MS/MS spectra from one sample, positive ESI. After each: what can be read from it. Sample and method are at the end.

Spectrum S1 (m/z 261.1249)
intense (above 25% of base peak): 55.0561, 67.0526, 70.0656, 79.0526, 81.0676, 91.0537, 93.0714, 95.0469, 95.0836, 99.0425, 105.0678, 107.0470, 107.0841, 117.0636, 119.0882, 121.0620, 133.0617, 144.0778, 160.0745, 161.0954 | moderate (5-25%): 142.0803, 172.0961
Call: By mass alone: 70.0656 C4H8N+. Retention 2.3 min.

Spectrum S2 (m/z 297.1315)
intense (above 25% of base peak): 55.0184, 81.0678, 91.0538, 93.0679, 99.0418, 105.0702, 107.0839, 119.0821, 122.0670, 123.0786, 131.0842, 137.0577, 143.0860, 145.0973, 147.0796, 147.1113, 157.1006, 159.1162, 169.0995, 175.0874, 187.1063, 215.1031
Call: Likely formula C15H20O6 ([M+H]+, ion C15H21O6+). Retention 2.3 min.
Peak assignments: 55.0184: C3H3O+; 91.0538: C7H7+; 93.0679: C7H9+; 105.0702: C8H9+; 107.0839: C8H11+; 123.0786: C8H11O+; 137.0577: C8H9O2+; 143.0860: C11H11+; 147.0796: C10H11O+; 157.1006: C12H13+; 159.1162: C12H15+; 169.0995: C13H13+

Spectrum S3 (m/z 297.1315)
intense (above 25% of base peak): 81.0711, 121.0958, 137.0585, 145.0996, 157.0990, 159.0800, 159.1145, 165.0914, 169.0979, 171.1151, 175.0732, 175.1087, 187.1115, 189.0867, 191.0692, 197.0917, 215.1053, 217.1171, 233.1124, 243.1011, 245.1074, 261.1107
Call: Likely formula C15H20O6 ([M+H]+, ion C15H21O6+). Retention 2.3 min.

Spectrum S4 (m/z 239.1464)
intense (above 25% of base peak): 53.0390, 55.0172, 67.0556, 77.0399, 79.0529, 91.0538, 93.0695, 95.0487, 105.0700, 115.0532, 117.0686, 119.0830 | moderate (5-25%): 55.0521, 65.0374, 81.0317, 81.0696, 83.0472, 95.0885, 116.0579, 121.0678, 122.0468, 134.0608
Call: By mass alone: 105.0700 C8H9+, 93.0695 C7H9+, 91.0538 C7H7+, 81.0696 C6H9+, 55.0172 C3H3O+, 53.0390 C4H5+. Retention 2.3 min.

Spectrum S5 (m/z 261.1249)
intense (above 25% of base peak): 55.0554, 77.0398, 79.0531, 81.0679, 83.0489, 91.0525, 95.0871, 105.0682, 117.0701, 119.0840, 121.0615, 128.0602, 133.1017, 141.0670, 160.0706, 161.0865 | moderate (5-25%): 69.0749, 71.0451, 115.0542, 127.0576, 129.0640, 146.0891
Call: Ion formula probably C11H21N2O3S+. The call may need more than this one scan. Retention 2.3 min.
Peak assignments: 55.0554: C4H7+; 79.0531: C6H7+; 83.0489: C5H7O+; 91.0525: C7H7+; 105.0682: C8H9+; 115.0542: C9H7+; 117.0701: C9H9+; 119.0840: C9H11+; 121.0615: C3H9N2O3+; 127.0576: C7H11S+

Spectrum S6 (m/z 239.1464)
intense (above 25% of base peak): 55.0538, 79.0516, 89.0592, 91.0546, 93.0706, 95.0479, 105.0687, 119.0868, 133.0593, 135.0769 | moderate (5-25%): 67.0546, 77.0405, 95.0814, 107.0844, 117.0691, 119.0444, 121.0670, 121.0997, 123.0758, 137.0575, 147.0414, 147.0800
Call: By mass alone: 93.0706 C7H9+, 91.0546 C7H7+, 89.0592 C4H9O2+, 67.0546 C5H7+, 55.0538 C4H7+. Tentative formulas, best first: C10H23O6+, score 0.18. Retention 2.2 min.

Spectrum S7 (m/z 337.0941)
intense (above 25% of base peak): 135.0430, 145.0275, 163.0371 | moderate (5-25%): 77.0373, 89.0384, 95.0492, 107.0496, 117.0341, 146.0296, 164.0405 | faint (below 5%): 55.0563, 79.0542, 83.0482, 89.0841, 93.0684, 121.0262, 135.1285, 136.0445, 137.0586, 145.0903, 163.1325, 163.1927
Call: Likely formula C16H16O8 ([M+H]+, ion C16H17O8+). Retention 2.3 min.
Peak assignments: 77.0373: C6H5+; 79.0542: C6H7+; 89.0384: C7H5+; 95.0492: C6H7O+; 107.0496: C7H7O+; 117.0341: C8H5O+; 135.0430: C8H7O2+; 145.0275: C9H5O2+; 163.0371: C9H7O3+
Chance of each structure for C16H16O8 [M+H]+: Dactylifric acid, O=C(C=Cc1ccc(O)c(O)c1)OC1C=C(C(=O)O)CC(O)C1O, p=0.14; 3-Caffeoylquinic acid lactone, O=C(C=Cc1ccc(O)c(O)c1)OC1CC2(O)CC(OC2=O)C1O, p=0.09; 4-o-caffeoylshikimic acid, O=C(C=Cc1ccc(O)c(O)c1)OC1C(O)C=C(C(=O)O)CC1O, p=0.07; O=C(C=Cc1ccc(O)c(O)c1)OC12CC(O)C(O)C(C1)OC2=O, p=0.05; something else, p=0.65

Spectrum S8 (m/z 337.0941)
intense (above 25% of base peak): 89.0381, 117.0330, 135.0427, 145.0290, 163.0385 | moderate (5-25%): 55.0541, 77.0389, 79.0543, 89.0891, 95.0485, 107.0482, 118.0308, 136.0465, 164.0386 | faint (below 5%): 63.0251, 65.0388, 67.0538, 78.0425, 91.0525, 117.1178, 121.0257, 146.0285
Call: Tentative formulas, best first: C14H17N4O4S+, score 0.51. Top candidate: [M+H]+ of C14H16N4O4S. Under C14H17N4O4S+: fragment formulas: 163.0385 C9H7O3+, 145.0290 C9H5O2+, 135.0427 C8H7O2+, 118.0308 C4H8NOS+, 117.0330 C8H5O+, 107.0482 C7H7O+, 95.0485 C6H7O+, 91.0525 C7H7+, 89.0381 C7H5+, 79.0543 C6H7+, 77.0389 C6H5+, 65.0388 C5H5+, 55.0541 C4H7+. Retention 2.3 min.

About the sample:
Organism: Sarcandra hainanensis
Instrument: 6520B Q-TOF LC/MS
Material: plant extract
Title: UPLC-MS/MS data of Sarcandra hainanensis extract
